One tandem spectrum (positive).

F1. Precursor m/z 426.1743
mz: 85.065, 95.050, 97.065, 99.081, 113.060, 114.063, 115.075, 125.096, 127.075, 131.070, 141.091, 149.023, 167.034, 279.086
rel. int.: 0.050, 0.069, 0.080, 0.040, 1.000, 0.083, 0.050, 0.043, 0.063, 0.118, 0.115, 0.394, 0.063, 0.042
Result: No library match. Formula candidates: C20H28NO9+ 0.19. Low-mass fragments fit 141.091 C8H13O2+, 131.070 C6H11O3+, 127.075 C7H11O2+, 113.060 C6H9O2+, 97.065 C6H9O+, 95.050 C6H7O+, 85.065 C5H9O+. Retention time: 204 s.

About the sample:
Study organism: Bike
Instrument: Q Exactive
Study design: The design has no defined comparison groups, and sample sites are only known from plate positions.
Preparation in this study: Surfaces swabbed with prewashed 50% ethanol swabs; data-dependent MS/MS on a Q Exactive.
Material: swab of bike, helmet or lock surface
Extract: 50% ethanol swab
Setting: bike and helmet surfaces
Dataset: Wide MS Course Human Habitat Group 1
